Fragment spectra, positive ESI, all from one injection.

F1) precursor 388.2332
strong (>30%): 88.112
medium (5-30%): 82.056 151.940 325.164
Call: Tentative composition C19H34NO7+. This ion alone may not settle the call. (p = 0.54) The spectrum may be mixed. It comes off at 17.4 min. Energy setting: 30.
Assigned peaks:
  325.164 = C17H25O6+ loss of C2H9NO
  88.112 = C5H14N+

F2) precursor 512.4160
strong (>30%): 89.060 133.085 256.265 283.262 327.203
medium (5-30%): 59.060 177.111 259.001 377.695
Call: Tentative composition C26H58NO8+. A better scan would help confirm this. (p = 0.88) The spectrum may be mixed. It comes off at 17.4 min. Energy setting: 30.
Assigned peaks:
  177.111 = C8H17O4+
  133.085 = C6H13O3+
  89.060 = C4H9O2+
Structure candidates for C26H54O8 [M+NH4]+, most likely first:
  Dodecylheptaglycol, CCCCCCCCCCCCOCCOCCOCCOCCOCCOCCOCCO (21%)
  CCCCCCOCCOCCOCCOCCOCCOCCOCCOCCCCCC (8%)
  CCCCCCCOCCOCCOCCOCCOCCOCCOCCOCCCCC (6%)
  not listed (65%)

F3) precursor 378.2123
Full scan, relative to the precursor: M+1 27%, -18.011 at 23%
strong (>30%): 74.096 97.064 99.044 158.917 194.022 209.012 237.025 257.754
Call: Tentative composition C17H32NO8+. A better scan would help confirm this. It comes off at 17.4 min. Energy setting: 30.

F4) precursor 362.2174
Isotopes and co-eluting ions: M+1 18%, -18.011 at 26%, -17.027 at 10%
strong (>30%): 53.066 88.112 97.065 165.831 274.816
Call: Composition C17H32NO7+; not identified further. A better scan would help confirm this. Much of the strong signal is not assigned to this ion. It comes off at 17.4 min. Energy setting: 30.

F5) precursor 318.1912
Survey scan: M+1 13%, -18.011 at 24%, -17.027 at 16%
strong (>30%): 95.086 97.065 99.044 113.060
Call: Tentative composition C15H28NO6+. (p = 0.85). It comes off at 17.4 min. Energy setting: 30.
Assigned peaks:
  113.060 = C6H9O2+
  99.044 = C5H7O2+
  97.065 = C6H9O+
  95.086 = C7H11+

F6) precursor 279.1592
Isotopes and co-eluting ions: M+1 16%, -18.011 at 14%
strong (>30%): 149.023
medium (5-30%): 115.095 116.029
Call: Tentative composition C16H23O4+. Class: Benzene and substituted derivatives. (p = 0.89). It comes off at 17.4 min. Energy setting: 30.
Assigned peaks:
  149.023 = C8H5O3+
Structure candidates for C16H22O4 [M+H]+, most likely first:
  Dibutyl phthalate, CCCCOC(=O)c1ccccc1C(=O)OCCCC (26%)
  Diisobutyl phthalate, CC(C)COC(=O)c1ccccc1C(=O)OCC(C)C (5%)
  Octyl hydrogen phthalate, CCCCCCCCOC(=O)c1ccccc1C(=O)O (4%)
  not listed (65%)

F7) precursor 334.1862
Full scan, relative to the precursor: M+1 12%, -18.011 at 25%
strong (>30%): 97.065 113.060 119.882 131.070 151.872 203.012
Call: Likely formula C15H24O7 ([M+NH4]+, ion C15H28NO7+). A better scan would help confirm this. (p = 0.75). It comes off at 17.4 min. Energy setting: 30.
Assigned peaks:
  131.070 = C6H11O3+
  113.060 = C6H9O2+
  97.065 = C6H9O+

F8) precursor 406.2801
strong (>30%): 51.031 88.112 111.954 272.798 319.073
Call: Tentative composition C20H40NO7+. A better scan would help confirm this. The spectrum may be mixed. It comes off at 17.4 min. Energy setting: 30.

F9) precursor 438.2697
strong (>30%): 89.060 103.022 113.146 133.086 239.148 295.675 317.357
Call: Tentative composition C20H40NO9+. The call may need more than this one scan. (p = 0.77) The spectrum may be mixed. It comes off at 17.5 min. Energy setting: 30.
Assigned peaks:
  239.148 = C10H23O6+
  133.086 = C6H13O3+
  89.060 = C4H9O2+

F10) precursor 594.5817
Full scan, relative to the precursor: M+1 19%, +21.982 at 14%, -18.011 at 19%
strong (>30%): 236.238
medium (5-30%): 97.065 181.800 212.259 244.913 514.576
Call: Tentatively the lipid Cer 38:1;O2 (C38H75NO3, [M+H]+). (p = 0.57). It comes off at 17.5 min. Energy setting: 30.
Assigned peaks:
  236.238 = C16H30N+
  97.065 = C6H9O+

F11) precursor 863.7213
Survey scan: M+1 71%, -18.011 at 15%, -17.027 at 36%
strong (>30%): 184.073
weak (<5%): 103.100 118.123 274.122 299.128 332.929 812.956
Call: Likely formula C48H96NO8P ([M+NH4]+, ion C48H100N2O8P+). (p = 0.75). It comes off at 17.5 min. Energy setting: 30.
Assigned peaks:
  184.073 = C5H15NO4P+

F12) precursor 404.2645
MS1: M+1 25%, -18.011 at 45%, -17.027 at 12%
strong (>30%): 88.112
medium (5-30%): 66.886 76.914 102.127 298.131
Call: Ranked ion formulas (unconfirmed): C20H38NO7+ 0.40. Fragments with one fitting formula: 102.127 C6H16N+, 88.112 C5H14N+. It comes off at 17.5 min. Energy setting: 30.

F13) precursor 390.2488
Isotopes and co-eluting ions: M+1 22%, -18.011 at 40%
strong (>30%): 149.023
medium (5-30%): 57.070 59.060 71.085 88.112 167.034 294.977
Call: Fragments with one fitting formula: 88.112 C5H14N+, 71.085 C5H11+, 59.060 C2H7N2+, 57.070 C4H9+. It comes off at 17.5 min. Energy setting: 30.

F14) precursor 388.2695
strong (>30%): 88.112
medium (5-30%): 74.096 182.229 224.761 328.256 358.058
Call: Tentative composition C20H38NO6+. (p = 0.58) The spectrum may be mixed. It comes off at 17.5 min. Energy setting: 30.
Assigned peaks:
  88.112 = C5H14N+
  74.096 = C4H12N+

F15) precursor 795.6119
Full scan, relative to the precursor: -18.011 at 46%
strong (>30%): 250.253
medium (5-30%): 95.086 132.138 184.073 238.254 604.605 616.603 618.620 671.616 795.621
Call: Fragments with one fitting formula: 132.138 C7H18NO+, 95.086 C7H11+. It comes off at 17.5 min. Energy setting: 30.

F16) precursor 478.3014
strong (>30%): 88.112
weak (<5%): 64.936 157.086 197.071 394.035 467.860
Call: Ranked ion formulas (unconfirmed): C23H44NO9+ 0.51. Fragments with one fitting formula: 88.112 C5H14N+. The spectrum may be mixed. It comes off at 17.5 min. Energy setting: 30.

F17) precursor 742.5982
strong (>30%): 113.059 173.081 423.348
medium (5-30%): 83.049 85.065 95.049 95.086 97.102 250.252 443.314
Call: Tentative composition C46H80NO6+. (p = 0.82) The spectrum may be mixed. It comes off at 17.5 min. Energy setting: 30.
Assigned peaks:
  443.314 = C28H43O4+
  423.348 = C29H45NO+•
  250.252 = C17H32N+
  173.081 = C8H13O4+
  113.059 = C6H9O2+
  97.102 = C7H13+
  95.086 = C7H11+
  95.049 = C6H7O+
  85.065 = C5H9O+
  83.049 = C5H7O+

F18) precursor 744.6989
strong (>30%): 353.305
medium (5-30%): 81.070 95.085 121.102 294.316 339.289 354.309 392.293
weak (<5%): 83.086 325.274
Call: Ranked ion formulas (unconfirmed): C45H95NO4P+ 0.25. Fragments with one fitting formula: 95.085 C7H11+, 81.070 C6H9+. The spectrum may be mixed. It comes off at 17.5 min. Energy setting: 30.

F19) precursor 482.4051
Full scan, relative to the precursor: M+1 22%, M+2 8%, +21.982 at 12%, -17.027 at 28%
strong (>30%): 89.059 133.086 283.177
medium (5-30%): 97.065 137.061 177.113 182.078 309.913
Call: Likely formula C25H52O7 ([M+NH4]+, ion C25H56NO7+). Class: Organooxygen compounds. (p = 0.86). It comes off at 17.5 min. Energy setting: 30.
Assigned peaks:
  97.065 = C6H9O+
Structure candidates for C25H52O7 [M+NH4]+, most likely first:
  CCCCCCCCCCCCCOCCOCCOCCOCCOCCOCCO (27%)
  CCCCCCCCCCCC(C)OCCOCCOCCOCCOCCOCCO (in silico) (8%)
  not listed (65%)

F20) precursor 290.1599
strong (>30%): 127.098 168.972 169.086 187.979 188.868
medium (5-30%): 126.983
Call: Composition C13H24NO6+; not identified further. A better scan would help confirm this. (p = 0.96) The spectrum may be mixed. It comes off at 17.5 min. Energy setting: 30.
Assigned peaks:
  169.086 = C9H13O3+

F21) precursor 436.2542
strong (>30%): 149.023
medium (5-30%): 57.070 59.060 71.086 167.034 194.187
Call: Fragments with one fitting formula: 71.086 C5H11+, 59.060 C2H7N2+, 57.070 C4H9+. The spectrum may be mixed. It comes off at 17.5 min. Energy setting: 30.

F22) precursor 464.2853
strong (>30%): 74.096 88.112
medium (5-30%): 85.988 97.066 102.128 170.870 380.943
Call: Tentative composition C22H42NO9+. This ion alone may not settle the call. (p = 0.83) The spectrum may be mixed. It comes off at 17.5 min. Energy setting: 30.
Assigned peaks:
  102.128 = C6H16N+
  97.066 = C6H9O+
  88.112 = C5H14N+
  85.988 = C2NO3+
  74.096 = C4H12N+

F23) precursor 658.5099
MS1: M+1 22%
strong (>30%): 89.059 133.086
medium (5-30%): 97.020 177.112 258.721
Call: Likely formula C33H68O11 ([M+NH4]+, ion C33H72NO11+). (p = 0.72). It comes off at 17.5 min. Energy setting: 30.
Assigned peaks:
  177.112 = C8H17O4+
  133.086 = C6H13O3+
  89.059 = C4H9O2+
Structure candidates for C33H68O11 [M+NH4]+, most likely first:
  C13-Alcohol-10-ethoxylate, CCCCCCCCCCCCCOCCOCCOCCOCCOCCOCCOCCOCCOCCOCCO (18%)
  not listed (82%)

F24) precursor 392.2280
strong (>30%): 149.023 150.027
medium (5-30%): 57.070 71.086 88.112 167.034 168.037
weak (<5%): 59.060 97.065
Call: Tentative composition C18H34NO8+. The call may need more than this one scan. (p = 0.65) The spectrum may be mixed. It comes off at 17.5 min. Energy setting: 30.
Assigned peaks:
  167.034 = C8H7O4+
  149.023 = C8H5O3+
  97.065 = C6H9O+
  71.086 = C5H11+
  57.070 = C4H9+

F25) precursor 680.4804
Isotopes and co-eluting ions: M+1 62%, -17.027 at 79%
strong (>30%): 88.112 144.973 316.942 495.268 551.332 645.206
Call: Tentative composition C42H67NO4P+. A better scan would help confirm this. It comes off at 17.5 min. Energy setting: 30.

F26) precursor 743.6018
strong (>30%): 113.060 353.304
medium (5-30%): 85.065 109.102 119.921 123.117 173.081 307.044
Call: Tentative composition C46H80NO6+. The spectrum may be mixed. It comes off at 17.5 min. Energy setting: 30.

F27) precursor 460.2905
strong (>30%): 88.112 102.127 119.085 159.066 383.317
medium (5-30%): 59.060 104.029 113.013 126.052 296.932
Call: Fragments with one fitting formula: 119.085 C9H11+, 102.127 C6H16N+, 88.112 C5H14N+, 59.060 C2H7N2+. The spectrum may be mixed. It comes off at 17.5 min. Energy setting: 30.

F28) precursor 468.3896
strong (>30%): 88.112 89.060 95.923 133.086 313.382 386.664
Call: Tentative composition C24H54NO7+. A better scan would help confirm this. (p = 0.70) The spectrum may be mixed. It comes off at 17.5 min. Energy setting: 30.

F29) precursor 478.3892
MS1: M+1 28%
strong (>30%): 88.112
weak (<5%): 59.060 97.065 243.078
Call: Tentative composition C29H52NO4+. (p = 0.76). It comes off at 17.5 min. Energy setting: 30.
Assigned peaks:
  88.112 = C5H14N+

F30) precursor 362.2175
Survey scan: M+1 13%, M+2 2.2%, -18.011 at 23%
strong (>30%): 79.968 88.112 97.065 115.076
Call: Tentative composition C17H32NO7+. A better scan would help confirm this. (p = 0.83). It comes off at 17.5 min. Energy setting: 30.
Assigned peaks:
  115.076 = C6H11O2+
  97.065 = C6H9O+
  88.112 = C5H14N+

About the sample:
Sample origin: Caenorhabditis elegans
MS platform: Thermo Orbitrap ID-X Tribrid
Method: positive mode lipidomics, C18
Medium: NGM plates with OP50, 51 mM NaCl
Genotype: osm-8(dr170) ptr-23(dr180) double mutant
Time: day 1 adult
Material: whole worms (day 1 adults)
Run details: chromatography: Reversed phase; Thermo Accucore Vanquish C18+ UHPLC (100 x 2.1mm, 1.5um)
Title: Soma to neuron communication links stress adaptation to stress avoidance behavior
